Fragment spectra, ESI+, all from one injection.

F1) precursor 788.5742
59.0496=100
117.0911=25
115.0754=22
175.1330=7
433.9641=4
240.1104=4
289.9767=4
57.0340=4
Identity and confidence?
Tentative composition C39H82NO14+. (p = 0.66). RT 250 s.
Fragment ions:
- 59.0496 = C3H7O+
- 115.0754 = C6H11O2+
- 117.0911 = C6H13O2+
- 175.1330 = C9H19O3+

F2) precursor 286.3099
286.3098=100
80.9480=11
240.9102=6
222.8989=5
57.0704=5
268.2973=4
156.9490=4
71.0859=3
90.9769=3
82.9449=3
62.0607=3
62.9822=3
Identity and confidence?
Tentative composition C18H40NO+. A better scan would help confirm this. RT 250 s.

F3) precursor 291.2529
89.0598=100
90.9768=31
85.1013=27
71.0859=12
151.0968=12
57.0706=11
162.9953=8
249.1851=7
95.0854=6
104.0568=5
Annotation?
[M+H]+ of C16H34O4; probably 2-[2-(2-decoxyethoxy)ethoxy]ethanol, CCCCCCCCCCOCCOCCOCCO or a near isomer. Likely class: Organooxygen compounds. (p = 0.72). RT 251 s.
Fragment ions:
- 57.0706 = C4H9+
- 71.0859 = C5H11+
- 85.1013 = C6H13+
- 95.0854 = C7H11+ (C9H24O4 lost)
- 151.0968 = C6H15O4+ (C10H20 lost)
Structure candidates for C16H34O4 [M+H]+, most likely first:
- 72% 2-[2-(2-decoxyethoxy)ethoxy]ethanol, CCCCCCCCCCOCCOCCOCCO
- 28% none of these

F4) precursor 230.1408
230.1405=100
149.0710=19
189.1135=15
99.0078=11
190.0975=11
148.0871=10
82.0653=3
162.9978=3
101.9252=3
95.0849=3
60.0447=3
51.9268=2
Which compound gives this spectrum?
Tentative composition C12H16N5+. A better scan would help confirm this. RT 251 s.

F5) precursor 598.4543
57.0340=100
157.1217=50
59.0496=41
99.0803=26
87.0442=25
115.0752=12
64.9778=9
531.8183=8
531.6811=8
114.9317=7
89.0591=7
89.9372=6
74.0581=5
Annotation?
Tentative composition C30H64NO10+. (p = 0.58). RT 252 s.
Fragment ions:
- 57.0340 = C3H5O+
- 59.0496 = C3H7O+
- 87.0442 = C4H7O2+
- 89.0591 = C4H9O2+
- 99.0803 = C6H11O+
- 115.0752 = C6H11O2+
- 157.1217 = C9H17O2+
Structure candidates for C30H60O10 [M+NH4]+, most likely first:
- 11% C=CCOCC(C)OCC(C)OCC(C)OCC(C)OCC(C)OCC(C)OCC(C)OCC(C)OCC(C)O (in silico)
- 89% none of these

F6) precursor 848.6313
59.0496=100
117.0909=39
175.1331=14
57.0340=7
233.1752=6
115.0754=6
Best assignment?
[M+NH4]+ of C42H86O15, probably CC(O)COC(C)COC(C)COC(C)COC(C)COC(C)COC(C)COC(C)COC(C)COC(C)COC(C)COC(C)COC(C)COC(C)CO. Likely class: Organooxygen compounds. (p = 0.80). RT 253 s.
Fragment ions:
- 57.0340 = C3H5O+
- 59.0496 = C3H7O+
- 115.0754 = C6H11O2+
- 117.0909 = C6H13O2+
- 175.1331 = C9H19O3+
- 233.1752 = C12H25O4+
Structure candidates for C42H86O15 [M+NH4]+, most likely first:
- 80% CC(O)COC(C)COC(C)COC(C)COC(C)COC(C)COC(C)COC(C)COC(C)COC(C)COC(C)COC(C)COC(C)COC(C)CO
- 20% none of these

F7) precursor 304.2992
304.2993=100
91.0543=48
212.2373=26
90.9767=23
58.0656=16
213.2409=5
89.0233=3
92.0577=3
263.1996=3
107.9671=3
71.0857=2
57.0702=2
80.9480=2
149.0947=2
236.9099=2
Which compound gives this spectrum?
Tentative composition C21H38N+. This spectrum alone may not be enough to confirm it. (p = 0.54). RT 254 s.
Fragment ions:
- 57.0702 = C4H9+
- 58.0656 = C3H8N+
- 71.0857 = C5H11+
- 91.0543 = C7H7+
- 212.2373 = C14H30N+ (C7H8 lost)
- 304.2993 = C21H38N+ (precursor)
Structure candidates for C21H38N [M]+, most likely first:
- 39% Benzododecinium, CCCCCCCCCCCC[N+](C)(C)Cc1ccccc1
- 61% none of these

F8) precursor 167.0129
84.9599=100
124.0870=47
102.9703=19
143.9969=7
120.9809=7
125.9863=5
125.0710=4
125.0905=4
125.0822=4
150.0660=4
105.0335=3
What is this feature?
Likely calcium adduct ion: CaC5H7N2O2+. (p = 0.89). RT 257 s.

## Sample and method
Mass spectrometer: Q Exactive
Sample: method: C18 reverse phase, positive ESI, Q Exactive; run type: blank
